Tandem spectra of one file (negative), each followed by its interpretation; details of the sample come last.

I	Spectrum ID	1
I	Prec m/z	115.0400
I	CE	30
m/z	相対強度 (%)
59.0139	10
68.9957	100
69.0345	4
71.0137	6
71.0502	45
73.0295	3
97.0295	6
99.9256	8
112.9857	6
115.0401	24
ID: Ion C5H7O3-, likely [M-H]- of C5H8O3; structure open. The spectrum may be mixed. Retention time: 4.2 min.

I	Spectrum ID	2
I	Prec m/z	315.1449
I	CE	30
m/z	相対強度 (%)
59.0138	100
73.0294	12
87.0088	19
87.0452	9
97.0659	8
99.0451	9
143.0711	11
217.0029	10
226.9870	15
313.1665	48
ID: Tentative composition C15H23O7-. Retention time: 12.1 min.
Fragment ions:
59.0138 C2H3O2-
73.0294 C3H5O2-
87.0088 C3H3O3-
87.0452 C4H7O2-
97.0659 C6H9O-
99.0451 C5H7O2-
143.0711 C7H11O3-

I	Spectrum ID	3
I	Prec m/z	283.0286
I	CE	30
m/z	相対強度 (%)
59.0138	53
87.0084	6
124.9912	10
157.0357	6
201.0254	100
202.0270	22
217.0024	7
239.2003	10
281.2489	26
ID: Small ions: 87.0084 C3H3O3-, 59.0138 C2H3O2-. The spectrum may be mixed. Retention time: 12.1 min.

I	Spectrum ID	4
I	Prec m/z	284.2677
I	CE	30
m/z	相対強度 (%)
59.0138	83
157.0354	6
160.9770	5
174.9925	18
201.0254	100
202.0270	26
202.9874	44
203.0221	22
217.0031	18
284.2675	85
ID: Ion formula C18H35O2-; adduct and structure open. What was isolated is the M+1 isotope of that ion. The spectrum may be mixed. Retention time: 5.0 min.

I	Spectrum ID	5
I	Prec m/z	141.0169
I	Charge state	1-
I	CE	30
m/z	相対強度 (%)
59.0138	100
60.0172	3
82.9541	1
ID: Tentative composition C4H4F3O2-. Retention time: 14.0 min.
Chance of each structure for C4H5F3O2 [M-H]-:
CCOC(=O)C(F)(F)F 0.28
not listed 0.72
Fragment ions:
59.0138 C2H3O2-

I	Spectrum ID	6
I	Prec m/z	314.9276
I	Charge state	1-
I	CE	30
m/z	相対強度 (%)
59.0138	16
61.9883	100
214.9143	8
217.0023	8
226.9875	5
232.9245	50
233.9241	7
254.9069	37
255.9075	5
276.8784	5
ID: Reads as inorganic or metal-containing ion. Retention time: 8.1 min.

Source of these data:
Source: Homo sapiens
Instrument: Thermo Q Exactive Orbitrap
Study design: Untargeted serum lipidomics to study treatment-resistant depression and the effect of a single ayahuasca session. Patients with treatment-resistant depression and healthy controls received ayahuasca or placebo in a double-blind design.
Run details: clinical group: treatment-resistant depression; treatment: placebo; material: blood serum; chromatography: Reversed phase; ACQUITY UPLC BEH C18 (50 x 2.1 mm, 1.7 µm)
Title: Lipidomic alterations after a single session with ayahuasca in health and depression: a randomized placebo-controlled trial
